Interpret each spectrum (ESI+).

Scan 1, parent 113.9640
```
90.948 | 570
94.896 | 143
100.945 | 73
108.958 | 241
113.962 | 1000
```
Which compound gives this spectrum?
Reads as iron adduct ion (FeC2H4NO+). This scan alone may not settle the call. Eluted at 3.3 min.

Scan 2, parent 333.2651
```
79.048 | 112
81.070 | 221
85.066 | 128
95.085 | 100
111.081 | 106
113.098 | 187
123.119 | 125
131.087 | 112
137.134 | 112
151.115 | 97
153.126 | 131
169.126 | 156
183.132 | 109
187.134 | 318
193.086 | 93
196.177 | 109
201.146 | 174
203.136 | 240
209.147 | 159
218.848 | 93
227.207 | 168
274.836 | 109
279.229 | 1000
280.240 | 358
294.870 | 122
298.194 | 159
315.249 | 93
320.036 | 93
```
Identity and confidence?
Best ion formula, uncertain: C18H37O5+. This scan alone may not settle the call. Eluted at 3.4 min.

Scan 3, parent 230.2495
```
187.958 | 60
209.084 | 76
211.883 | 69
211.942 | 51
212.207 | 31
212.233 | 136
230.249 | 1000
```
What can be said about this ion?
Best ion formula, uncertain: C14H32NO+. This scan alone may not settle the call. Eluted at 3.9 min.

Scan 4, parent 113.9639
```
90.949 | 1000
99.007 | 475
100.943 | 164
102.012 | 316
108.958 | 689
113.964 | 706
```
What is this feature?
Reads as inorganic or metal-containing ion. This scan alone may not settle the call. Eluted at 3.9 min.

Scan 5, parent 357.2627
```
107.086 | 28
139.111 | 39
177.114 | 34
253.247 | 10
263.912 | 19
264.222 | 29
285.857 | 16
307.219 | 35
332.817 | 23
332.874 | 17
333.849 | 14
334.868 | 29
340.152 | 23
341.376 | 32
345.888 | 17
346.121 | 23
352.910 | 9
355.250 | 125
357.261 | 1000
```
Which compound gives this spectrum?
Best ion formula, uncertain: C18H38NaO5+. This ion alone may not settle the call. Eluted at 4.2 min.

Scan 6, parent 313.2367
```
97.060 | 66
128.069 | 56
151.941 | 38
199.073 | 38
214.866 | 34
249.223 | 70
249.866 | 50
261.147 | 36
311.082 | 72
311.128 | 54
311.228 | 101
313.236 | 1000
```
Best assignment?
Best ion formula, uncertain: C18H33O4+. This scan alone may not settle the call. Eluted at 4.3 min.

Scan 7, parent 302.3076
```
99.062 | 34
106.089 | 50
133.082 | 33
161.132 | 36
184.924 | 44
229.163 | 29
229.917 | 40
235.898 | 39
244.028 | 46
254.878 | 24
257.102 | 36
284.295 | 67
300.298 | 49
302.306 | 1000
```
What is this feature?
Best ion formula, uncertain: C18H40NO2+. This scan alone may not settle the call. Eluted at 4.6 min.

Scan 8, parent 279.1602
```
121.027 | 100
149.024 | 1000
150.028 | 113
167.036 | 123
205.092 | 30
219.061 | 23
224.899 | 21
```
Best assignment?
Ion C16H23O4+, likely [M+H]+ of C16H22O4; structure open. Likely class: Benzene and substituted derivatives. This scan alone may not settle the call. Eluted at 4.8 min.
Assigned peaks: 121.027: C7H5O2+; 149.024: C8H5O3+

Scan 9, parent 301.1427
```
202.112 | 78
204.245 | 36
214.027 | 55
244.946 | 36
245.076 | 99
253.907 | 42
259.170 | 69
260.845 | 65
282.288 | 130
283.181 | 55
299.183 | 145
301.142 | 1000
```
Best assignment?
Best ion formula, uncertain: C16H22NaO4+. This scan alone may not settle the call. Eluted at 4.8 min.

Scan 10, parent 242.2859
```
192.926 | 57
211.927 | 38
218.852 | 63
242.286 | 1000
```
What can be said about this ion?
Best ion formula, uncertain: C16H36N+. This scan alone may not settle the call. Eluted at 5.2 min.

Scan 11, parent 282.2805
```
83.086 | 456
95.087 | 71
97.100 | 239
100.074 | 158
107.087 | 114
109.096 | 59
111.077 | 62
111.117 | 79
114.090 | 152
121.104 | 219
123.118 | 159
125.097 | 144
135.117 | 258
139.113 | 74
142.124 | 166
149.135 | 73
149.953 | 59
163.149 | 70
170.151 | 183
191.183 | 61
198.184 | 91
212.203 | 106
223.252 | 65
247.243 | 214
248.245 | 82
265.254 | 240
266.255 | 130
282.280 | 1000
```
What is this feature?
Ion formula C18H36NO+; adduct and structure open. This scan alone may not settle the call. Eluted at 6.0 min.

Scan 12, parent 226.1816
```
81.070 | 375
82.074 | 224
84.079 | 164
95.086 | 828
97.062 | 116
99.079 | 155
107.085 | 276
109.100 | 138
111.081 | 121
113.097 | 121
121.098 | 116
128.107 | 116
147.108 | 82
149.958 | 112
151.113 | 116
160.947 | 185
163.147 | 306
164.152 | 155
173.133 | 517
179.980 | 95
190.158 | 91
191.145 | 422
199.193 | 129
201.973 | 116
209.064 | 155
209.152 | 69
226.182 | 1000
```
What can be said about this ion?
Mass differences fit H2O + NH3 to 191.145. Eluted at 6.4 min.

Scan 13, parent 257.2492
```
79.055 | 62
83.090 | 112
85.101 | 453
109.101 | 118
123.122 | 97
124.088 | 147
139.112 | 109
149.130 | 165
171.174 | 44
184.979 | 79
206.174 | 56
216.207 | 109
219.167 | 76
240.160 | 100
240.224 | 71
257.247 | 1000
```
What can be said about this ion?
Best ion formula, uncertain: C16H33O2+. This scan alone may not settle the call. Eluted at 6.6 min.

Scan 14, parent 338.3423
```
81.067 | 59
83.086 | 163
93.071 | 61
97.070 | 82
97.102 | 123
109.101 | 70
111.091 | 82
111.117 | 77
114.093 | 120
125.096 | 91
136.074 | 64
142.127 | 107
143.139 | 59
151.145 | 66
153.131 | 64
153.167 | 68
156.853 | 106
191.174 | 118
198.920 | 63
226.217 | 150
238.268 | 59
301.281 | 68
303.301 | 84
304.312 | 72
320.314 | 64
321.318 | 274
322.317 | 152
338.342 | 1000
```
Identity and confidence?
Ion formula C22H44NO+; adduct and structure open. Eluted at 6.9 min.

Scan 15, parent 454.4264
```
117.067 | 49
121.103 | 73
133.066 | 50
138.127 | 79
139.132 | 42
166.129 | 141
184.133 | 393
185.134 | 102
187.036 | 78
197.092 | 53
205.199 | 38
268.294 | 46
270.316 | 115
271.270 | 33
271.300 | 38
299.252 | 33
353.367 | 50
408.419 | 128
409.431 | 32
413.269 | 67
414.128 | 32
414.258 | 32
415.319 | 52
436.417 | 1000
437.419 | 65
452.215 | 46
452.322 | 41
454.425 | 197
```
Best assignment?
Ion formula C28H56NO3+; adduct and structure open. This scan alone may not settle the call. Eluted at 7.3 min.
Assigned peaks: 133.066: C9H9O+; 138.127: C9H16N+; 184.133: C10H18NO2+; 270.316: C18H40N+; 408.419: C27H54NO+; 436.417: C28H54NO2+; 454.425: C28H56NO3+ precursor

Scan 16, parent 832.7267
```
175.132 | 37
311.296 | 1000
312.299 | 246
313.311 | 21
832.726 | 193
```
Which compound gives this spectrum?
[M+NH4]+ of C48H94O9; a weak lead is CCCCCCCCCCCCCCCCCC(=O)OCCOCCOCCOCCOCCOCCOC(=O)CCCCCCCCCCCCCCCCC or something close to it. Eluted at 7.7 min.
Assigned peaks: 311.296: C20H39O2+; 832.726: C48H98NO9+ precursor
Ranked candidates for C48H94O9 [M+NH4]+: 0.50 CCCCCCCCCCCCCCCCCC(=O)OCCOCCOCCOCCOCCOCCOC(=O)CCCCCCCCCCCCCCCCC; 0.50 something else

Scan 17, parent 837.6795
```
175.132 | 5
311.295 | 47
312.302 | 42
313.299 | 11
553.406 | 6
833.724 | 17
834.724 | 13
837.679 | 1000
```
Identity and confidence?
Best ion formula, uncertain: C48H94NaO9+. Eluted at 7.9 min.
Assigned peaks: 175.132: C9H19O3+; 311.295: C20H39O2+; 553.406: C30H58NaO7+; 837.679: C48H94NaO9+ precursor
Ranked candidates for C48H94O9 [M+Na]+: 0.31 CCCCCCCCCCCCCCCCCC(=O)OCCOCCOCCOCCOCCOCCOC(=O)CCCCCCCCCCCCCCCCC; 0.69 something else

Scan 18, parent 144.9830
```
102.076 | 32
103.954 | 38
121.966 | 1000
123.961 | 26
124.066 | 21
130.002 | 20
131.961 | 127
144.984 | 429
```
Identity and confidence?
Reads as inorganic or metal-containing ion. Eluted at 8.0 min.

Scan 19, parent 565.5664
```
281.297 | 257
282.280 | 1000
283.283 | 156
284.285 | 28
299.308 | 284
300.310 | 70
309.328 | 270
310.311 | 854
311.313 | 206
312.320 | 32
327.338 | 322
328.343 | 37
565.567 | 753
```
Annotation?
[M+H]+ of C36H72N2O2; probably N-[2-(hexadecanoylamino)ethyl]octadecanamide, CCCCCCCCCCCCCCCCCC(=O)NCCNC(=O)CCCCCCCCCCCCCCC or a near isomer. Likely class: Fatty Acyls. Eluted at 8.1 min.
Assigned peaks: 282.280: C18H36NO+; 309.328: C20H41N2+; 310.311: C20H40NO+; 327.338: C20H43N2O+; 565.567: C36H73N2O2+ precursor
Ranked candidates for C36H72N2O2 [M+H]+: 0.73 N-[2-(hexadecanoylamino)ethyl]octadecanamide, CCCCCCCCCCCCCCCCCC(=O)NCCNC(=O)CCCCCCCCCCCCCCC; 0.27 something else

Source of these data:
Mass spectrometer: maXis
Sample: run type: blank; method: RP C18 LC-MS/MS positive, maXis qTOF
Title: AMG 500 antibiotics 09222016
Tags: Fecal, American Gut, antibiotic
